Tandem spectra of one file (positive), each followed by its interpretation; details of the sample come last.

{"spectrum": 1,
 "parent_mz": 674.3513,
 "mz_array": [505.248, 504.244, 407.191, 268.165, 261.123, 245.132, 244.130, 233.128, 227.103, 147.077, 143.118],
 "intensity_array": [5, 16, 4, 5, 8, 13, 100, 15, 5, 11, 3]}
Tentatively CC(N)C(=O)NC(C(=O)N1CCCC1C(=O)NC(Cc1ccc(O)cc1)C(=O)N1CCCC1C(=O)NC(CCC(N)=O)C(=O)O)C(C)C or a related isomer (C32H47N7O9, [M+H]+). Observed at 220 s.
Ranked candidates for C32H47N7O9 [M+H]+: 0.51 CC(N)C(=O)NC(C(=O)N1CCCC1C(=O)NC(Cc1ccc(O)cc1)C(=O)N1CCCC1C(=O)NC(CCC(N)=O)C(=O)O)C(C)C | 0.49 not listed
Fragment ions: m/z 147.077 C5H11N2O3+ | m/z 233.128 C13H17N2O2+

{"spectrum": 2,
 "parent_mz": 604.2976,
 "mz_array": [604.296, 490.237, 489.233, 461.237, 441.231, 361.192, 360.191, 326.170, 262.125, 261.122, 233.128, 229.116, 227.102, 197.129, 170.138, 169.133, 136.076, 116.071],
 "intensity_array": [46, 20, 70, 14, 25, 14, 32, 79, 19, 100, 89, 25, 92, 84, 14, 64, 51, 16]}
Likely beta-casochemotide-1, CC(C)C(NC(=O)C1CCCN1C(=O)C(N)Cc1ccc(O)cc1)C(=O)NC(CCC(=O)O)C(=O)N1CCCC1C(=O)O or a close isomer (C29H41N5O9, [M+H]+). Observed at 225 s.
Ranked candidates for C29H41N5O9 [M+H]+: 0.74 beta-casochemotide-1, CC(C)C(NC(=O)C1CCCN1C(=O)C(N)Cc1ccc(O)cc1)C(=O)NC(CCC(=O)O)C(=O)N1CCCC1C(=O)O | 0.26 not listed
Fragment ions: m/z 116.071 C5H10NO2+ | m/z 136.076 C8H10NO+ | m/z 169.133 C9H17N2O+ | m/z 197.129 C10H17N2O2+ | m/z 227.102 C10H15N2O4+ | m/z 229.116 C5H17N4O6+ | m/z 461.237 C23H33N4O6+ (C6H9NO3 lost) | m/z 489.233 C24H33N4O7+ (C5H9NO2 lost) | m/z 604.296 C29H42N5O9+ (precursor)

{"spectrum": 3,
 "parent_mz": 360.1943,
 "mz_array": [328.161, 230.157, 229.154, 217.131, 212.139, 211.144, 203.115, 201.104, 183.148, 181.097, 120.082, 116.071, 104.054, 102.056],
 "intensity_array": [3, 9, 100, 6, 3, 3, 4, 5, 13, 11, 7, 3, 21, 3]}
Ion C16H30N3O4S+, likely [M+H]+ of C16H29N3O4S; structure open. Observed at 228 s.
Ranked candidates for C16H29N3O4S [M+H]+: 0.26 Met-Pro-Ile, CCC(C)C(NC(=O)C1CCCN1C(=O)C(N)CCSC)C(=O)O | 0.21 Met-Pro-Leu, CSCCC(N)C(=O)N1CCCC1C(=O)NC(CC(C)C)C(=O)O | 0.53 not listed
Fragment ions: m/z 104.054 C4H10NS+ | m/z 120.082 C8H10N+ | m/z 181.097 C9H13N2O2+ (C7H17NO2S lost) | m/z 183.148 C10H19N2O+ (C6H11NO3S lost) | m/z 201.104 C9H17N2OS+ (C7H13NO3 lost) | m/z 229.154 C11H21N2O3+ (C5H9NOS lost)

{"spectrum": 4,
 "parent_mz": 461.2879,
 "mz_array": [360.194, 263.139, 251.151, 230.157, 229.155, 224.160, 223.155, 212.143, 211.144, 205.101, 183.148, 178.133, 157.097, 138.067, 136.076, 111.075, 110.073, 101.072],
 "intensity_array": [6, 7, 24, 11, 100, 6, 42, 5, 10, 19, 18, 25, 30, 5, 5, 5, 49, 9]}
Ion formula probably C23H37N6O4+. Observed at 255 s.
Fragment ions: m/z 101.072 C4H9N2O+ | m/z 110.073 C5H8N3+ | m/z 136.076 C8H10NO+ | m/z 138.067 C6H8N3O+ | m/z 157.097 C7H13N2O2+ | m/z 178.133 C10H16N3+ | m/z 205.101 C16H13+ | m/z 211.144 C11H19N2O2+ | m/z 212.143 C15H18N+ | m/z 223.155 C11H19N4O+ | m/z 229.155 C11H21N2O3+ | m/z 251.151 C12H19N4O2+ | m/z 263.139 C14H19N2O3+ (C9H18N4O lost) | m/z 360.194 C19H26N3O4+ (C4H11N3 lost)

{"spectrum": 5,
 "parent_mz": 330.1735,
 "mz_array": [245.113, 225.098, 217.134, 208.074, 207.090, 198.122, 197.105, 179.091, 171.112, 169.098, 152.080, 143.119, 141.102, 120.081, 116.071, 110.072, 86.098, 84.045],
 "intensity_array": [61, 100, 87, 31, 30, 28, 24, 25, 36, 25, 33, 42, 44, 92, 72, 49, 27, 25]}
Low-mass fragments fit 116.071 C5H10NO2+, 86.098 C5H12N+, 84.045 C4H6NO+. Formula: undetermined. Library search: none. Observed at 257 s.

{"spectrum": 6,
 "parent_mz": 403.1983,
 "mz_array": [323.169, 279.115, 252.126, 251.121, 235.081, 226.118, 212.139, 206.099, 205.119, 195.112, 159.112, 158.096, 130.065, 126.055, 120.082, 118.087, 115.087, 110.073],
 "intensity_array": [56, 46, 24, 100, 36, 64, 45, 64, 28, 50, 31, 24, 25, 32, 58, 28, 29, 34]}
Low-mass fragments fit 118.087 C5H12NO2+, 115.087 C5H11N2O+. Formula candidates: C20H27N4O5+ (score 0.12, explains 100%). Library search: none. Observed at 258 s.

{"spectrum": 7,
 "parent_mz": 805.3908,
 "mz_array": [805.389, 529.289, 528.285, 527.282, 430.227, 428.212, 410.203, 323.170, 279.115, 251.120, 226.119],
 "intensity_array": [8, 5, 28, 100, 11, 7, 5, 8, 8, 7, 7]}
Ion C37H57N8O10S+, likely [M+H]+ of C37H56N8O10S; structure open. Observed at 260 s.
Ranked candidates for C37H56N8O10S [M+H]+: 0.21 CSCCC(N)C(=O)NC(Cc1ccccc1)C(=O)N1CCCC1C(=O)N1CCCC1C(=O)NC(CCC(N)=O)C(=O)NC(CO)C(=O)NC(C(=O)O)C(C)C (in silico) | 0.79 not listed
Fragment ions: m/z 226.119 C10H16N3O3+ | m/z 805.389 C37H57N8O10S+ (precursor)

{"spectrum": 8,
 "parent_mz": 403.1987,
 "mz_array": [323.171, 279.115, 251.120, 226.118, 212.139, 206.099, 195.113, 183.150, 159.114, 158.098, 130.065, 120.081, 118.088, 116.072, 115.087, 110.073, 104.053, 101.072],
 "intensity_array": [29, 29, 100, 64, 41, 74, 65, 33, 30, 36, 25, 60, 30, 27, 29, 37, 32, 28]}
Low-mass fragments fit 118.088 C5H12NO2+, 116.072 C5H10NO2+, 115.087 C5H11N2O+, 101.072 C4H9N2O+. Formula: undetermined. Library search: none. Observed at 261 s.

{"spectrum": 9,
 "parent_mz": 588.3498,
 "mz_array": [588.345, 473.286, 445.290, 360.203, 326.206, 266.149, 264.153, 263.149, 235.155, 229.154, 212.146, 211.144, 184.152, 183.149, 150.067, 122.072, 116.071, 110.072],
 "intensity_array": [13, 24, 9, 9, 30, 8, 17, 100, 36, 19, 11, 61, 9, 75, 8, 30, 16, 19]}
Ion formula probably C29H46N7O6+. A better scan would help confirm this. Observed at 264 s.
Fragment ions: m/z 110.072 C5H8N3+ | m/z 116.071 C5H10NO2+ | m/z 122.072 C6H8N3+ | m/z 150.067 C7H8N3O+ | m/z 183.149 C10H19N2O+ | m/z 211.144 C11H19N2O2+ | m/z 229.154 C11H21N2O3+ | m/z 473.286 C24H37N6O4+ (C5H9NO2 lost)

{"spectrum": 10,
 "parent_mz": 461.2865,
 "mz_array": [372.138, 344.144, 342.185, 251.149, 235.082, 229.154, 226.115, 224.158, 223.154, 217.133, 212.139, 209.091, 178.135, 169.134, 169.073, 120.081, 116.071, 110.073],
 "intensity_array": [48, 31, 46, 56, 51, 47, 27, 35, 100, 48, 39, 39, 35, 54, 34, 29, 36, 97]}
Low-mass fragments fit 116.071 C5H10NO2+. Formula: undetermined. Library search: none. Observed at 287 s.

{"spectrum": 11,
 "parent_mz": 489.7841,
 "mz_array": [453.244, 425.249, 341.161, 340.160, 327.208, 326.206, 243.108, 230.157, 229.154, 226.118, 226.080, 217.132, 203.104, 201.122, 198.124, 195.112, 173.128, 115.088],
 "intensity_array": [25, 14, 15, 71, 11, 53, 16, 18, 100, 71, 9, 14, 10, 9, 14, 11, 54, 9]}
Low-mass fragments fit 115.088 C5H11N2O+. Formula: undetermined. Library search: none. Observed at 292 s.

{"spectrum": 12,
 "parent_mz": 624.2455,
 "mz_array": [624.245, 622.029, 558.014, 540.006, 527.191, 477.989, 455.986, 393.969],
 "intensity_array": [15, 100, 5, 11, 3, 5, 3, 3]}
The ion is C29H39N5NaO7S+. Another ion of the same compound would help confirm this. Much of the strong signal is not assigned to this ion. Observed at 304 s.

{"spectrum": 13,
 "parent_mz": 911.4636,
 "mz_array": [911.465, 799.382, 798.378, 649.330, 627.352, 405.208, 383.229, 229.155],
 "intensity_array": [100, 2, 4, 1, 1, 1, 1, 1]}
Ion formula probably C46H64N8NaO10+. Observed at 310 s.
Ranked candidates for C46H64N8O10 [M+Na]+: 0.28 CCC(C)C(NC(=O)C1CCCN1C(=O)CNC(=O)C1CCCN1C(=O)C(Cc1ccccc1)NC(=O)C1CCCN1C(=O)C(Cc1ccc(O)cc1)NC(=O)C(N)C(C)C)C(=O)O | 0.04 CC(C)CC(NC(=O)C1CCCN1C(=O)CNC(=O)C1CCCN1C(=O)C(Cc1ccccc1)NC(=O)C1CCCN1C(=O)C(Cc1ccc(O)cc1)NC(=O)C(N)C(C)C)C(=O)O (in silico) | 0.68 not listed

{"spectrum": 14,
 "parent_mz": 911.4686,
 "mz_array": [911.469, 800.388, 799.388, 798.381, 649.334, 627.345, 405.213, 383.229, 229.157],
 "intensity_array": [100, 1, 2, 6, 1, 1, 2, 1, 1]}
Ion formula probably C46H64N8NaO10+. Observed at 311 s.
Ranked candidates for C46H64N8O10 [M+Na]+: 0.28 CCC(C)C(NC(=O)C1CCCN1C(=O)CNC(=O)C1CCCN1C(=O)C(Cc1ccccc1)NC(=O)C1CCCN1C(=O)C(Cc1ccc(O)cc1)NC(=O)C(N)C(C)C)C(=O)O | 0.04 CC(C)CC(NC(=O)C1CCCN1C(=O)CNC(=O)C1CCCN1C(=O)C(Cc1ccccc1)NC(=O)C1CCCN1C(=O)C(Cc1ccc(O)cc1)NC(=O)C(N)C(C)C)C(=O)O (in silico) | 0.68 not listed

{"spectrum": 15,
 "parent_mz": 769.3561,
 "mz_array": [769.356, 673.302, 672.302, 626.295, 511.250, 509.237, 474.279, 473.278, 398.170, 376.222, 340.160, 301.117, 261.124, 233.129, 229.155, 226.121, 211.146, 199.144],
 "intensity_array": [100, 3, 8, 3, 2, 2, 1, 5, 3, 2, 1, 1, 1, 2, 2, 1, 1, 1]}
Ion C39H50N6NaO9+, likely [M+Na]+ of C39H50N6O9; structure open. Another ion of the same compound would help confirm this. Observed at 323 s.

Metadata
Acquired on: maxis
Study design: Untargeted metabolomics of two growth media, cation-adjusted Mueller-Hinton broth and RPMI, each with or without Staphylococcus aureus. The design compares culture against medium-only controls in each medium.
Preparation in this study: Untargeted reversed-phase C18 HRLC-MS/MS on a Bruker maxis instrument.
Run type: medium control
Medium: CA-MHB
Title: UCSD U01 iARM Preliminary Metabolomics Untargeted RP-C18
